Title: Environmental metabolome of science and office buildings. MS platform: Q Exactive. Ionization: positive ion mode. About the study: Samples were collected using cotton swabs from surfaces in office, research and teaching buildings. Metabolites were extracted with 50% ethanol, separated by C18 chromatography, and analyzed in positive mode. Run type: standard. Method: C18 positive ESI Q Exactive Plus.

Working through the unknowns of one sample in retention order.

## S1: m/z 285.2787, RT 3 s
1. 55.0546 [14%] <C4H7+>
2. 57.0702 [100%] <C4H9+>
3. 67.0543 [6%] <C5H7+>
4. 69.0700 [26%] <C5H9+>
5. 71.0856 [70%] <C5H11+>
6. 81.0699 [11%] <C6H9+>
7. 83.0491 [5%] <C5H7O+>
8. 83.0855 [20%] <C6H11+>
9. 85.1012 [42%] <C6H13+>
10. 89.0596 [36%]
11. 93.0698 [5%] <C7H9+ (loss of C11H28O2)>
12. 95.0855 [14%] <C7H11+ (loss of C11H26O2)>
13. 97.0647 [7%] <C6H9O+ (loss of C12H28O)>
14. 97.1012 [16%] <C7H13+ (loss of C11H24O2)>
15. 101.0598 [6%] <C5H9O2+ (loss of C13H28)>
16. 103.0753 [28%] <C5H11O2+ (loss of C13H26)>
17. 107.0855 [6%] <C8H11+ (loss of C10H26O2)>
18. 109.1011 [8%] <C8H13+ (loss of C10H24O2)>
19. 111.0804 [5%] <C7H11O+ (loss of C11H26O)>
20. 111.1167 [4%] <C8H15+ (loss of C10H22O2)>
21. 117.0910 [11%] <C6H13O2+ (loss of C12H24)>
22. 121.1011 [7%] <C9H13+ (loss of C9H24O2)>
23. 125.0961 [6%] <C8H13O+ (loss of C10H24O)>
24. 131.1068 [4%] <C7H15O2+ (loss of C11H22)>
25. 135.1167 [8%] <C10H15+ (loss of C8H22O2)>
26. 149.1326 [5%] <C11H17+ (loss of C7H20O2)>
27. 187.1691 [4%] <C11H23O2+ (loss of C7H14)>
28. 285.2784 [77%] <C18H37O2+ (precursor)>
Best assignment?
Tentatively stearic acid, CCCCCCCCCCCCCCCCCC(=O)O or a related isomer (C18H36O2, [M+H]+). Estimated probability 0.51.
Possible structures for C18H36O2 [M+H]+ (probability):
- stearic acid, CCCCCCCCCCCCCCCCCC(=O)O: 0.51
- ethyl hexadecanoate, CCCCCCCCCCCCCCCC(=O)OCC: 0.06
- other: 0.43

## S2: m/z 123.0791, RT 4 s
1. 67.0543 [19%] <C5H7+ (loss of C3H4O)>
2. 79.0542 [45%] <C6H7+ (loss of C2H4O)>
3. 81.0699 [50%] <C6H9+ (loss of C2H2O)>
4. 82.0525 [100%]
5. 95.0491 [51%] <C6H7O+ (loss of C2H4)>
6. 95.0855 [10%] <C7H11+ (loss of CO)>
7. 96.0443 [5%]
8. 105.0334 [8%]
9. 123.0801 [13%] <C8H11O+ (precursor)>
Annotation?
Ion formula C8H11O+; adduct and structure open. Estimated probability 0.92.

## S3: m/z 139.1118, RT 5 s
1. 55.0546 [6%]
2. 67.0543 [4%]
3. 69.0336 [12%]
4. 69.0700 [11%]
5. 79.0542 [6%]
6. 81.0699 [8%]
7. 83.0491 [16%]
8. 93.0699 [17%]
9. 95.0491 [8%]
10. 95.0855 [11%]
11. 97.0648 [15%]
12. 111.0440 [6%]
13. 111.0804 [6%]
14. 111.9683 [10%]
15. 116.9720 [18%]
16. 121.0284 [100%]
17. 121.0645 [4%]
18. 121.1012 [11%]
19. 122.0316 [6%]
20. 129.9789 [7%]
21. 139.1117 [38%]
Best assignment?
Ion formula C9H15O+; adduct and structure open.

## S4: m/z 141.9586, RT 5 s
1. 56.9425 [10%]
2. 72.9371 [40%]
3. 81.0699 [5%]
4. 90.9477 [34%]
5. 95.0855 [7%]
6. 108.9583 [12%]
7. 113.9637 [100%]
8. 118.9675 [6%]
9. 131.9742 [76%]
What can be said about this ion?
Reads as inorganic or metal-containing ion. Estimated probability 0.80.

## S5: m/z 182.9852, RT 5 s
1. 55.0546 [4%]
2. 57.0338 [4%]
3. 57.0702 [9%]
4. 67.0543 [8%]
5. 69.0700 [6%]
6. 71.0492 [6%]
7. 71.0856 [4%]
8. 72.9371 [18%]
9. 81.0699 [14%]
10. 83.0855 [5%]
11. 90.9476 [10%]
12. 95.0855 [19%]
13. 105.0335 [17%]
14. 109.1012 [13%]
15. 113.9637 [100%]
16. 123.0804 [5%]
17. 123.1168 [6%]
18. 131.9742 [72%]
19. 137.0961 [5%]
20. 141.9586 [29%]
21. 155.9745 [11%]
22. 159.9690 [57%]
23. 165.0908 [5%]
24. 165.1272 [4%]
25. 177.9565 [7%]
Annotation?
Reads as iron adduct ion (FeC5H7N2O2+). This scan alone may not settle the call. Estimated probability 0.92.

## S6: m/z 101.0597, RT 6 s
1. 55.0546 [100%] <C4H7+ (loss of CH2O2)>
2. 56.0498 [10%]
3. 57.0702 [5%] <C4H9+ (loss of CO2)>
4. 59.0494 [31%] <C3H7O+ (loss of C2H2O)>
5. 59.0606 [10%]
6. 72.0444 [7%]
7. 74.0600 [4%]
8. 83.0491 [45%] <C5H7O+ (loss of H2O)>
9. 83.0855 [9%]
10. 89.0019 [5%]
11. 97.0076 [7%]
12. 98.0073 [5%]
13. 101.0597 [34%] <C5H9O2+ (precursor)>
Best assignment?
Likely 5-valerolactone, O=C1CCCCO1 or a close isomer (C5H8O2, [M+H]+). Likely class: Lactones. Estimated probability 0.74.
Possible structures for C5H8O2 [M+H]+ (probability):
- 5-valerolactone, O=C1CCCCO1: 0.49
- Gamma-Valerolactone, CC1CCC(=O)O1: 0.04
- other: 0.47

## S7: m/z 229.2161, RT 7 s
1. 55.0546 [14%] <C4H7+ (loss of C10H22O2)>
2. 57.0702 [65%] <C4H9+ (loss of C10H20O2)>
3. 67.0544 [7%] <C5H7+ (loss of C9H22O2)>
4. 69.0700 [27%] <C5H9+ (loss of C9H20O2)>
5. 71.0492 [4%] <C4H7O+ (loss of C10H22O)>
6. 71.0856 [39%] <C5H11+ (loss of C9H18O2)>
7. 74.9376 [7%]
8. 81.0700 [15%] <C6H9+ (loss of C8H20O2)>
9. 83.0492 [5%] <C5H7O+ (loss of C9H22O)>
10. 83.0855 [15%] <C6H11+ (loss of C8H18O2)>
11. 85.1011 [23%] <C6H13+ (loss of C8H16O2)>
12. 89.0597 [27%]
13. 92.9481 [4%]
14. 95.0854 [18%] <C7H11+ (loss of C7H18O2)>
15. 97.0649 [5%] <C6H9O+ (loss of C8H20O)>
16. 97.1012 [12%] <C7H13+ (loss of C7H16O2)>
17. 103.0754 [19%] <C5H11O2+ (loss of C9H18)>
18. 107.0858 [4%] <C8H11+ (loss of C6H18O2)>
19. 109.1012 [13%] <C8H13+ (loss of C6H16O2)>
20. 111.0803 [4%] <C7H11O+ (loss of C7H18O)>
21. 115.9641 [100%]
22. 117.0911 [7%] <C6H13O2+ (loss of C8H16)>
23. 121.1012 [4%] <C9H13+ (loss of C5H16O2)>
24. 133.9746 [69%]
25. 134.9861 [5%]
26. 156.9906 [5%]
27. 205.9590 [7%]
28. 229.2162 [29%] <C14H29O2+ (precursor)>
Which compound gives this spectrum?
Likely formula C14H28O2 ([M+H]+, ion C14H29O2+). Estimated probability 0.80.
Possible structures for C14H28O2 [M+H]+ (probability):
- Myristic acid, CCCCCCCCCCCCCC(=O)O: 0.50
- other: 0.50

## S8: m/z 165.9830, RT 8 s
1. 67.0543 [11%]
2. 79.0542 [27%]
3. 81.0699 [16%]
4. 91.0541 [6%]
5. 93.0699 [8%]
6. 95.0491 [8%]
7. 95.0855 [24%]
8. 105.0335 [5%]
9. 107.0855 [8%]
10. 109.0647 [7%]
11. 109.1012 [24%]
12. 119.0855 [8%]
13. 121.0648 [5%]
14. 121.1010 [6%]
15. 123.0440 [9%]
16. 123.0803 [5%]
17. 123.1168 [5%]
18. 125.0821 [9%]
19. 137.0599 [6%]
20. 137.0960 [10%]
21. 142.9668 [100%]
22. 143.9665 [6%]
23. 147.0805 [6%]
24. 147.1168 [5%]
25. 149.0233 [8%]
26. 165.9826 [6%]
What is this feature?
Reads as inorganic or metal-containing ion. This scan alone may not settle the call. Estimated probability 0.78.

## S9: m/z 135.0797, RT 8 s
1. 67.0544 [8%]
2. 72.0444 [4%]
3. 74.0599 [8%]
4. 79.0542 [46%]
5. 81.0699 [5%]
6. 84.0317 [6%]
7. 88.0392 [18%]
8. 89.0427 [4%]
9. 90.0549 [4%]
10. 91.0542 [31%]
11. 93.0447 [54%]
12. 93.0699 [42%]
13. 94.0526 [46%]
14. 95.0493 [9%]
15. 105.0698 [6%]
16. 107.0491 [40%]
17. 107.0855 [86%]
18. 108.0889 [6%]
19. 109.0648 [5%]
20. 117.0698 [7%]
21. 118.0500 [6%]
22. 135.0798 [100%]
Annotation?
Losses from the precursor: CO to 107.0855, C2H4 to 107.0491, C2H2O to 93.0699. Low-mass fragments fit 117.0698 C9H9+, 109.0648 C7H9O+, 107.0855 C8H11+, 107.0491 C7H7O+, 105.0698 C8H9+, 95.0493 C6H7O+, 93.0699 C7H9+, 93.0447 C5H5N2+, 91.0542 C7H7+, 81.0699 C6H9+, 79.0542 C6H7+, 67.0544 C5H7+. Possible markers: 91.0542 (benzyl or tropylium).

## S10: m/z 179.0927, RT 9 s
1. 57.0701 [14%] <C4H9+ (loss of C4H2N4O)>
2. 67.0544 [8%] <C5H7+ (loss of C3H4N4O)>
3. 73.0285 [6%]
4. 81.0698 [16%] <C6H9+ (loss of C2H2N4O)>
5. 91.0542 [4%]
6. 93.0698 [5%]
7. 95.0603 [17%] <C5H7N2+ (loss of C3H4N2O)>
8. 95.0855 [19%]
9. 105.0699 [6%]
10. 109.0646 [5%]
11. 109.1011 [13%]
12. 119.0854 [7%]
13. 123.0440 [7%]
14. 123.1168 [9%]
15. 133.1010 [7%]
16. 137.0604 [5%]
17. 137.0822 [100%] <C6H9N4+ (loss of C2H2O)>
18. 151.1120 [5%]
19. 155.9747 [10%]
20. 161.0960 [7%]
21. 161.1323 [7%]
22. 174.9849 [24%]
23. 179.0924 [15%] <C8H11N4O+ (precursor)>
Identity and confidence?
Likely formula C8H10N4O ([M+H]+, ion C8H11N4O+). Estimated probability 0.75.

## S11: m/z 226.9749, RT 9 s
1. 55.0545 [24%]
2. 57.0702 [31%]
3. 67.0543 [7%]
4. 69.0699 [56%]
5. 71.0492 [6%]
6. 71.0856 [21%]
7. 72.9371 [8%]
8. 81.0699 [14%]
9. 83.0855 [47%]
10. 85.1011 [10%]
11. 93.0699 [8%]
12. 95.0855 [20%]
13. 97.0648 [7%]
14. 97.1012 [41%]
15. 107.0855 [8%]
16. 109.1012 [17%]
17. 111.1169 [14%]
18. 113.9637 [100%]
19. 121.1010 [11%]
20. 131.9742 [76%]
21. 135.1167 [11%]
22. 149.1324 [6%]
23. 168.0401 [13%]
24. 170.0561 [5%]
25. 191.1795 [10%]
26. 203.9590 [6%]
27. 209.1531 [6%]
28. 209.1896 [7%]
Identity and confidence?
Reads as iron adduct ion (FeC6H7N2O4+). Estimated probability 0.68.

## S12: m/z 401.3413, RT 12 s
1. 57.0701 [11%] <C4H9+>
2. 69.0700 [13%] <C5H9+>
3. 71.0856 [9%] <C5H11+>
4. 81.0697 [17%] <C6H9+>
5. 83.0854 [10%] <C6H11+>
6. 85.1011 [5%] <C6H13+>
7. 95.0855 [28%] <C7H11+>
8. 97.1012 [11%] <C7H13+>
9. 105.0700 [4%] <C8H9+>
10. 107.0855 [11%] <C8H11+>
11. 109.1011 [12%] <C8H13+>
12. 111.1165 [8%] <C8H15+>
13. 121.1012 [11%] <C9H13+>
14. 123.1168 [12%] <C9H15+>
15. 133.1010 [4%] <C10H13+>
16. 135.1166 [12%] <C10H15+>
17. 137.1332 [4%] <C10H17+>
18. 147.1167 [7%] <C11H15+>
19. 149.0957 [4%] <C10H13O+>
20. 149.1324 [9%] <C11H17+>
21. 157.1014 [4%] <C12H13+>
22. 159.1168 [8%] <C12H15+>
23. 171.1163 [4%] <C13H15+>
24. 175.1115 [12%] <C12H15O+>
25. 365.3197 [15%] <C27H41+ (loss of 2 H2O)>
26. 383.3295 [28%]
27. 384.3324 [4%]
28. 401.3405 [100%] <C27H45O2+ (precursor)>
Which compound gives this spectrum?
Ion formula C27H45O2+; adduct and structure open. Estimated probability 1.00.

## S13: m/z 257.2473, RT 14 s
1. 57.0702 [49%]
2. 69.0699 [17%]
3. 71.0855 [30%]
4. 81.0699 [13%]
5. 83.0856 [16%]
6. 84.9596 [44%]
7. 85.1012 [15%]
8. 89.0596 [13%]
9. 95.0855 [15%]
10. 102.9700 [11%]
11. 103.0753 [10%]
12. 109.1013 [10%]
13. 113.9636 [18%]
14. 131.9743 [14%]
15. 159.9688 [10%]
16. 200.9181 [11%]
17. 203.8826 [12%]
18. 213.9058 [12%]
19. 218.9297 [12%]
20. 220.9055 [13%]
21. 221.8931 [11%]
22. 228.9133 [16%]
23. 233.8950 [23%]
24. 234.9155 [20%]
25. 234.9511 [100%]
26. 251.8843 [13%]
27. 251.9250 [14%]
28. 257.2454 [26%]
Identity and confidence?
Ion formula C16H33O2+; adduct and structure open. Some main peaks are unassigned, so the spectrum may be mixed.

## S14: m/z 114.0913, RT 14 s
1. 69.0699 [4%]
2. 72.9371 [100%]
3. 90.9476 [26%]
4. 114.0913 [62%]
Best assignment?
Ion formula probably C6H12NO+. Some main peaks are unassigned, so the spectrum may be mixed.

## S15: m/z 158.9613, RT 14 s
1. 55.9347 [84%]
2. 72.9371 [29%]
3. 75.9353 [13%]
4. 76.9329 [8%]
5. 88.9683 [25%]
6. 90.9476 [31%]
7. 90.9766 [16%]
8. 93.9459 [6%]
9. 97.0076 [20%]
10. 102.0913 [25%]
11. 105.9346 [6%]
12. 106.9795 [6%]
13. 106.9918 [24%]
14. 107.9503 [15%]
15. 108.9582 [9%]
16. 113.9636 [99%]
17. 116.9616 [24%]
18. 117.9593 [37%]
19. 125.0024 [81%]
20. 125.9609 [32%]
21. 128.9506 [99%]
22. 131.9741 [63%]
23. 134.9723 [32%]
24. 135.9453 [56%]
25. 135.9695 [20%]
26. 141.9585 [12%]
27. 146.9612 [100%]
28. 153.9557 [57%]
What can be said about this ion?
Reads as inorganic or metal-containing ion. Estimated probability 0.80.

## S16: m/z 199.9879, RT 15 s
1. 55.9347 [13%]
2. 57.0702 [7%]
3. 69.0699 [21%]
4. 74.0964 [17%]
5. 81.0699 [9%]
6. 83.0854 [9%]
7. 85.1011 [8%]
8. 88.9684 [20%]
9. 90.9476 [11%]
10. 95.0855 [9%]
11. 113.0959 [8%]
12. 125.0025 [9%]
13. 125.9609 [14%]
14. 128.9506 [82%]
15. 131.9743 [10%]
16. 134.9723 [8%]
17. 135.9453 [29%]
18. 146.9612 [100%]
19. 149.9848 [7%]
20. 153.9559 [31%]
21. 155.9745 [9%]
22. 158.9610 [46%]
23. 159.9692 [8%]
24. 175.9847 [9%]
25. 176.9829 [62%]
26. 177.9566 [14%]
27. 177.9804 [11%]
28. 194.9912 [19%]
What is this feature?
Reads as inorganic or metal-containing ion. Estimated probability 0.80.

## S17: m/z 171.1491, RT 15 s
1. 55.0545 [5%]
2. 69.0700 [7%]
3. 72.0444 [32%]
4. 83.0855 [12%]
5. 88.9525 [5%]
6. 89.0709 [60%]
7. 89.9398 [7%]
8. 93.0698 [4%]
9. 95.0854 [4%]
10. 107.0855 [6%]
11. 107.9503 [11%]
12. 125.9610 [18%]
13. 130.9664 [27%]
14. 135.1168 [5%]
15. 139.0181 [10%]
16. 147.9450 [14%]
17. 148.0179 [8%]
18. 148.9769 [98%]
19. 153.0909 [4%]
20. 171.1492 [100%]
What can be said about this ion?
Ion formula probably C9H19N2O+.

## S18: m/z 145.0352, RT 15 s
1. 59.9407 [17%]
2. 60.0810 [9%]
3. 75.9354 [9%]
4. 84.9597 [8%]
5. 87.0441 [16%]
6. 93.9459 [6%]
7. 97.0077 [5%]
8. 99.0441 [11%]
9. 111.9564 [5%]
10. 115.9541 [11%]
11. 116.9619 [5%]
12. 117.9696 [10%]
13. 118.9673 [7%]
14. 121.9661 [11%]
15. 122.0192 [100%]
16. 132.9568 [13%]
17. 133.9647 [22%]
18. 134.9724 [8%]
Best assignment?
Low-mass fragments fit 99.0441 C5H7O2+, 87.0441 C4H7O2+.

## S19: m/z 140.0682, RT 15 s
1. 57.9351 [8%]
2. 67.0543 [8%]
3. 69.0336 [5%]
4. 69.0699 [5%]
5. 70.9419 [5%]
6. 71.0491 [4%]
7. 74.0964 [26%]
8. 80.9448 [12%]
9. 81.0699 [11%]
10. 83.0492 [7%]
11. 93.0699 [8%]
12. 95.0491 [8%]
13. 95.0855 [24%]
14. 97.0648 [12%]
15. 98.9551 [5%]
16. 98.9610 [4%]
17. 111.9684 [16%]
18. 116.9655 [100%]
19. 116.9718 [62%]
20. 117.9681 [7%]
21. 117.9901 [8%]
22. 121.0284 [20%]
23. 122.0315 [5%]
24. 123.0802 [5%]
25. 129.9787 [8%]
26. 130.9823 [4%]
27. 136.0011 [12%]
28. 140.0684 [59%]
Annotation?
Reads as inorganic or metal-containing ion. This scan alone may not settle the call. Estimated probability 0.78.
